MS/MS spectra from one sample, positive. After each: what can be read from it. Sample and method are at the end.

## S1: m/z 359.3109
95.086=25% (C7H11+),97.064=8% (C6H9O+),97.103=8%,109.100=21% (C8H13+),111.120=7%,137.133=10% (C10H17+),167.185=8%,217.121=8%,249.259=7% (C18H33+),267.263=60%,268.272=23%,341.260=14%,341.304=100% (C21H41O3+),359.313=13% (C21H43O4+ (precursor))
Interpretation: A weak lead: MG 18:0, C21H42O4, [M+H]+. This scan alone may not settle the call. Estimated probability 0.60. tR 462 s.

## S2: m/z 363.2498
96.044=12%,99.117=65% (C7H15+),100.119=15%,119.084=14% (C9H11+),149.024=100% (C8H5O3+),149.113=13%,150.033=19%,151.092=11%,167.027=9%,211.055=14%,227.203=11%,247.133=9% (C15H19O3+),265.142=51% (C15H21O4+),347.319=12%
Interpretation: Ion formula probably C22H35O4+. Class: Benzene and substituted derivatives. Estimated probability 0.79. tR 464 s.
Possible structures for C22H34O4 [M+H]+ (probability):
  Diisoheptyl phthalate, CC(C)CCCCOC(=O)c1ccccc1C(=O)OCCCCC(C)C 0.11
  Diheptyl phthalate, CCCCCCCOC(=O)c1ccccc1C(=O)OCCCCCCC 0.05
  bis(3-ethylpentan-3-yl) benzene-1,2-dicarboxylate, CCC(CC)(CC)OC(=O)c1ccccc1C(=O)OC(CC)(CC)CC 0.03
  not listed 0.81

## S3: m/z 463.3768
171.118=14% (C13H15+),200.145=14%,227.182=27% (C17H23+),245.154=15% (C16H21O2+),301.195=16%,361.286=16%,381.351=34% (C28H45+),399.356=53%,409.344=61% (C29H45O+),427.359=100% (C29H47O2+),428.360=40%,445.368=77% (C29H49O3+),446.372=27%,461.411=16%
Interpretation: Ion formula probably C29H51O4+. Estimated probability 0.82. tR 477 s.

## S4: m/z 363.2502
99.117=34% (C7H15+),100.118=5%,121.031=2%,148.981=2%,149.024=100% (C8H5O3+),150.028=9%,167.036=13%,185.092=3%,247.073=2%,247.134=28% (C15H19O3+),248.105=2%,265.145=24% (C15H21O4+),266.144=5%,363.251=8% (C22H35O4+ (precursor))
Interpretation: Tentatively Diheptyl phthalate, CCCCCCCOC(=O)c1ccccc1C(=O)OCCCCCCC or a related isomer (C22H34O4, [M+H]+). Estimated probability 0.65. tR 467 s.
Possible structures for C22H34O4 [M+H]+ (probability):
  Diisoheptyl phthalate, CC(C)CCCCOC(=O)c1ccccc1C(=O)OCCCCC(C)C 0.24
  Diheptyl phthalate, CCCCCCCOC(=O)c1ccccc1C(=O)OCCCCCCC 0.13
  bis(4-methylhexyl) benzene-1,2-dicarboxylate, CCC(C)CCCOC(=O)c1ccccc1C(=O)OCCCC(C)CC 0.08
  bis(4,4-dimethylpentyl) benzene-1,2-dicarboxylate, CC(C)(C)CCCOC(=O)c1ccccc1C(=O)OCCCC(C)(C)C 0.06
  bis(2,4-dimethylpentan-3-yl) benzene-1,2-dicarboxylate, CC(C)C(OC(=O)c1ccccc1C(=O)OC(C(C)C)C(C)C)C(C)C 0.04
  not listed 0.45

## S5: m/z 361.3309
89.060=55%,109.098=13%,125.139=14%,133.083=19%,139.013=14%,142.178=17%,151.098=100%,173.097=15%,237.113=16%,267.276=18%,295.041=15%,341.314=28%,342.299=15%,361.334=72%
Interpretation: Tentatively 2-[2-(2-pentadecoxyethoxy)ethoxy]ethanol, CCCCCCCCCCCCCCCOCCOCCOCCO or a related isomer (C21H44O4, [M+H]+). tR 457 s.

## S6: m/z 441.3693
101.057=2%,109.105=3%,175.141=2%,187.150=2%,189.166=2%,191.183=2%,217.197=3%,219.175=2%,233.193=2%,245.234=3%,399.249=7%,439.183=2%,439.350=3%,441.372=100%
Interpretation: Ion formula probably C30H49O2+. tR 479 s.

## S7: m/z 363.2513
99.116=16% (C7H15+),149.024=100% (C8H5O3+),150.030=10%,167.034=6% (C8H7O4+),247.135=23% (C15H19O3+),248.134=3%,265.148=11%,363.255=10% (C22H35O4+ (precursor))
Interpretation: Tentatively Diheptyl phthalate, CCCCCCCOC(=O)c1ccccc1C(=O)OCCCCCCC or a related isomer (C22H34O4, [M+H]+). Estimated probability 0.65. tR 471 s.
Possible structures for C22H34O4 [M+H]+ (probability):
  Diisoheptyl phthalate, CC(C)CCCCOC(=O)c1ccccc1C(=O)OCCCCC(C)C 0.24
  Diheptyl phthalate, CCCCCCCOC(=O)c1ccccc1C(=O)OCCCCCCC 0.13
  bis(4-methylhexyl) benzene-1,2-dicarboxylate, CCC(C)CCCOC(=O)c1ccccc1C(=O)OCCCC(C)CC 0.08
  bis(4,4-dimethylpentyl) benzene-1,2-dicarboxylate, CC(C)(C)CCCOC(=O)c1ccccc1C(=O)OCCCC(C)(C)C 0.06
  bis(2,4-dimethylpentan-3-yl) benzene-1,2-dicarboxylate, CC(C)C(OC(=O)c1ccccc1C(=O)OC(C(C)C)C(C)C)C(C)C 0.04
  not listed 0.45

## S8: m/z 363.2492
99.118=24% (C7H15+),100.120=3%,149.024=100% (C8H5O3+),150.027=15%,167.033=6% (C8H7O4+),247.132=22% (C15H19O3+),248.136=5%,265.110=2%,265.144=11% (C15H21O4+),266.149=4%,363.252=7% (C22H35O4+ (precursor))
Interpretation: Tentatively Diheptyl phthalate, CCCCCCCOC(=O)c1ccccc1C(=O)OCCCCCCC or a related isomer (C22H34O4, [M+H]+). Estimated probability 0.65. tR 468 s.
Possible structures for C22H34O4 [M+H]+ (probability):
  Diisoheptyl phthalate, CC(C)CCCCOC(=O)c1ccccc1C(=O)OCCCCC(C)C 0.24
  Diheptyl phthalate, CCCCCCCOC(=O)c1ccccc1C(=O)OCCCCCCC 0.13
  bis(4-methylhexyl) benzene-1,2-dicarboxylate, CCC(C)CCCOC(=O)c1ccccc1C(=O)OCCCC(C)CC 0.08
  bis(4,4-dimethylpentyl) benzene-1,2-dicarboxylate, CC(C)(C)CCCOC(=O)c1ccccc1C(=O)OCCCC(C)(C)C 0.06
  bis(2,4-dimethylpentan-3-yl) benzene-1,2-dicarboxylate, CC(C)C(OC(=O)c1ccccc1C(=O)OC(C(C)C)C(C)C)C(C)C 0.04
  not listed 0.45

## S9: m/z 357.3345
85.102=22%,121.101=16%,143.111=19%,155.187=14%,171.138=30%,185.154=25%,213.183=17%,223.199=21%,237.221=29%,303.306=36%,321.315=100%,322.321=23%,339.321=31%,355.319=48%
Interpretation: Ion formula probably C22H45O3+. tR 456 s.

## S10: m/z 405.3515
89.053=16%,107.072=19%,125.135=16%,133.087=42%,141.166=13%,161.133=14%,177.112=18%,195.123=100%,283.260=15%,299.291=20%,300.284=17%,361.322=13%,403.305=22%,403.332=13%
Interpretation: Ion formula probably C23H49O5+. This scan alone may not settle the call. tR 455 s.

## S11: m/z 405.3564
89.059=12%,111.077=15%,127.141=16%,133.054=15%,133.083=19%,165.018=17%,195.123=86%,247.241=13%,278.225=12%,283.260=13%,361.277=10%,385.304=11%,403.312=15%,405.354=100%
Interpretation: Ion formula probably C23H49O5+. This scan alone may not settle the call. tR 457 s.

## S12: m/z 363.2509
99.040=4%,99.117=61% (C7H15+),100.121=8%,149.025=100% (C8H5O3+),150.025=10%,151.024=4%,167.031=12%,213.131=4%,247.131=32%,248.137=5%,265.142=13% (C15H21O4+),266.149=8%,361.253=4%,363.251=17% (C22H35O4+ (precursor))
Interpretation: Ion formula probably C22H35O4+. This scan alone may not settle the call. Estimated probability 0.77. tR 465 s.
Possible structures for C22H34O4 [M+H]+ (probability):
  Diisoheptyl phthalate, CC(C)CCCCOC(=O)c1ccccc1C(=O)OCCCCC(C)C 0.08
  Diheptyl phthalate, CCCCCCCOC(=O)c1ccccc1C(=O)OCCCCCCC 0.03
  not listed 0.89

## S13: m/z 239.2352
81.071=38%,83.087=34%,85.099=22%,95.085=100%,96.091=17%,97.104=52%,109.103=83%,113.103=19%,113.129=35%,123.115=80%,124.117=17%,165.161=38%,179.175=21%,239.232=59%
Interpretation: Formula: undetermined. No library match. tR 452 s.

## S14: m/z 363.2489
99.096=4%,99.116=65% (C7H15+),100.121=4%,109.065=2%,149.024=100% (C8H5O3+),150.026=18%,151.033=3%,167.037=10%,247.133=26% (C15H19O3+),248.144=3%,265.005=3%,265.145=27% (C15H21O4+),266.122=2%,266.148=8%
Interpretation: Tentatively Diheptyl phthalate, CCCCCCCOC(=O)c1ccccc1C(=O)OCCCCCCC or a related isomer (C22H34O4, [M+H]+). Estimated probability 0.65. tR 467 s.
Possible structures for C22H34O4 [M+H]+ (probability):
  Diisoheptyl phthalate, CC(C)CCCCOC(=O)c1ccccc1C(=O)OCCCCC(C)C 0.24
  Diheptyl phthalate, CCCCCCCOC(=O)c1ccccc1C(=O)OCCCCCCC 0.13
  bis(4-methylhexyl) benzene-1,2-dicarboxylate, CCC(C)CCCOC(=O)c1ccccc1C(=O)OCCCC(C)CC 0.08
  bis(4,4-dimethylpentyl) benzene-1,2-dicarboxylate, CC(C)(C)CCCOC(=O)c1ccccc1C(=O)OCCCC(C)(C)C 0.06
  bis(2,4-dimethylpentan-3-yl) benzene-1,2-dicarboxylate, CC(C)C(OC(=O)c1ccccc1C(=O)OC(C(C)C)C(C)C)C(C)C 0.04
  not listed 0.45

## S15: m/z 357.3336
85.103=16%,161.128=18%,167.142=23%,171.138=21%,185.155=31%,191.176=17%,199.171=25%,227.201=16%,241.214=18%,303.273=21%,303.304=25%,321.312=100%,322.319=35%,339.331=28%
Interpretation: Ion formula probably C22H45O3+. tR 454 s.

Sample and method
Source: Staphylococcus aureus
MS platform: maXis
Preparation in this study: Mouse samples and SA113 culture extracts (EtOAc/CHCl3 or MeOH) analysed by LC-MS on a maXis qTOF instrument.
Extract: methanol
Strain: SA113
Study: Staphylococcus aureus SA113 - Mice atopic dermatitis experiments
Repository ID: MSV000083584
